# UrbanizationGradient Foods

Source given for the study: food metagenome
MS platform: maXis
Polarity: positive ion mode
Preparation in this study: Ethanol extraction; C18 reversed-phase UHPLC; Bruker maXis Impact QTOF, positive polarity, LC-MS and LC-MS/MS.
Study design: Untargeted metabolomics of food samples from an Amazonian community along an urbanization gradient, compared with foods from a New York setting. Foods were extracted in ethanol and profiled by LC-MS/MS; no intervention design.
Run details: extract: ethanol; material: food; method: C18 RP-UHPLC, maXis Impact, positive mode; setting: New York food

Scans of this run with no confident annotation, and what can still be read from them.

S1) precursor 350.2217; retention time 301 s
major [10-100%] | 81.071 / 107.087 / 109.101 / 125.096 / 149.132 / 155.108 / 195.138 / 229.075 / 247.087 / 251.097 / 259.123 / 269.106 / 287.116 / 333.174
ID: Fragments with one fitting formula: 155.108 C9H15O2+, 81.071 C6H9+.

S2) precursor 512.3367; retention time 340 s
major [10-100%] | 104.107 [C5H14NO+] / 125.000 [C2H6O4P+] / 184.073 / 185.077 / 512.333 [C24H51NO8P+ (precursor)]
minor [0-10%] | 258.111 [C8H21NO6P+] / 494.327 [C24H49NO7P+] / 495.331
ID: Tentatively the lipid LPC 16:0;O (C24H50NO8P, [M+H]+). Confidence 0.98.

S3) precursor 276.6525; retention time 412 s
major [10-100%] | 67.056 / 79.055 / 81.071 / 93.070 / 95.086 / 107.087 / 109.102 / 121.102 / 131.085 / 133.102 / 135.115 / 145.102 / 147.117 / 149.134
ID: Unknown.

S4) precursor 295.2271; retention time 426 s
major [10-100%] | 79.055 [C6H7+] / 81.035 [C5H5O+] / 81.071 [C6H9+] / 91.056 [C7H7+] / 93.071 [C7H9+] / 95.050 [C6H7O+] / 105.070 [C8H9+] / 107.087 / 109.066 [C7H9O+] / 133.101 [C10H13+] / 147.117 [C11H15+] / 151.112 [C10H15O+] / 165.128 [C11H17O+] / 277.216 [C18H29O2+]
ID: Probably FA 18:3;O, C18H30O3, as [M+H]+. Confidence 0.70.

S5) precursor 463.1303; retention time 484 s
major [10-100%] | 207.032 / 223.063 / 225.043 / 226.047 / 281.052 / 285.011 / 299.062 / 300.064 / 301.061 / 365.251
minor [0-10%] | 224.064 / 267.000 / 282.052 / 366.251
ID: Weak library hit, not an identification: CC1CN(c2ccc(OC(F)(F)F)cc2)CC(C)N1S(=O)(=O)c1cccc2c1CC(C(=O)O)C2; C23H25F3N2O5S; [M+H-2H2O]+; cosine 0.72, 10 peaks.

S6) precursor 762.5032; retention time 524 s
major [10-100%] | 164.008 [C2H8NNaO4P+] / 184.073 / 621.488 / 762.507 [C41H74NNaO8P+ (precursor)]
minor [0-10%] | 120.967 / 185.076 / 313.280 / 599.506 [C39H67O4+] / 622.484 / 623.501 / 625.519 [C39H70NaO4+] / 719.464 [C39H69NaO8P+] / 720.478 / 760.581
ID: Best ion formula, uncertain: C41H74NNaO8P+. Likely class: Glycerophospholipids. Confidence 0.64.

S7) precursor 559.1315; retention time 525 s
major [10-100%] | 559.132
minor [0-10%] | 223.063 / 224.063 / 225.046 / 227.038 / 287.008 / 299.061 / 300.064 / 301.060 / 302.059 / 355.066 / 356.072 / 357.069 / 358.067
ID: Not annotated.

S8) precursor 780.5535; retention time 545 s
major [10-100%] | 146.982 / 184.073 / 725.558 / 780.557 [C44H79NO8P+ (precursor)]
minor [0-10%] | 86.098 / 185.076 / 542.496 [C36H64NO2+] / 543.501 / 575.499 / 597.487 [C32H70O7P+] / 666.479 / 667.491 / 721.471 / 778.545
ID: Probably PC 36:5, C44H78NO8P, as [M+H]+. Confidence 0.83.

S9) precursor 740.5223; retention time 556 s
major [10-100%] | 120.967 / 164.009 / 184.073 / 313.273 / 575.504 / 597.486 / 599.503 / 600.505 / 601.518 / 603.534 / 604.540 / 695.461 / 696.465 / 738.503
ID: The ion is C41H75NO8P+.

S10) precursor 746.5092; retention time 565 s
major [10-100%] | 164.009 [C2H8NNaO4P+] / 184.074 / 385.274 / 602.524 / 603.534 / 604.540 / 605.486 / 703.466 / 704.469 / 746.509 [C41H74NNaO7P+ (precursor)]
minor [0-10%] | 120.966 / 185.077 / 279.269 [C19H35O+] / 463.226
ID: Best ion formula, uncertain: C41H74NNaO7P+. Confidence 0.59.

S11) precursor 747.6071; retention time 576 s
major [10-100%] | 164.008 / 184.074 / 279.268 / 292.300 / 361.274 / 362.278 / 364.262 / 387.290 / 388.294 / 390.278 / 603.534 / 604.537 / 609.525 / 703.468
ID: No annotation.

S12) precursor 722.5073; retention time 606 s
major [10-100%] | 164.007 / 184.074 / 279.269 [C19H35O+] / 337.274 / 338.281 / 339.291 [C21H39O3+] / 361.277 [C26H35N+•] / 390.275 [C18H42NNaO4P+] / 585.525 [C37H70NaO3+] / 679.460 / 722.509 [C39H74NNaO7P+ (precursor)]
minor [0-10%] | 121.103 / 266.284 / 362.277
ID: Ion C39H74NNaO7P+, likely [M+Na]+ of C39H74NO7P; structure open. Likely class: Glycerophospholipids. Confidence 0.76.

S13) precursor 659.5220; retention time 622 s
major [10-100%] | 355.287 / 549.488 / 659.523 [C39H72NaO6+ (precursor)]
minor [0-10%] | 211.205 / 356.284 / 377.267 [C21H38NaO4+] / 381.300 / 383.314 [C21H44NaO4+] / 403.276 / 409.334 [C25H45O4+] / 431.320 / 550.494 / 571.473 / 572.470
ID: The ion is C39H72NaO6+. Likely class: Glycerolipids. Confidence 1.00.

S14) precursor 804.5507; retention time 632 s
major [10-100%] | 146.982 [C2H5NaO4P+] / 184.074 / 599.504 / 600.511 / 621.484 / 622.491 / 633.506 / 634.508 / 635.518 / 745.481 [C41H71NaO8P+] / 746.476 [C40H70NNaO8P+] / 804.551 [C44H80NNaO8P+ (precursor)]
minor [0-10%] | 623.492 / 801.552
ID: Ion C44H80NNaO8P+, likely [M+Na]+ of C44H80NO8P; structure open. Likely class: Glycerophospholipids. Confidence 0.79.

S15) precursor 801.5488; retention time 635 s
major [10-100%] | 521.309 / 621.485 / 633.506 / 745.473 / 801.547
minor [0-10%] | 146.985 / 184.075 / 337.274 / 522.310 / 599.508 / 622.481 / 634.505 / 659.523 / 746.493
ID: Losses from the precursor: C6H12O6 to 621.485.
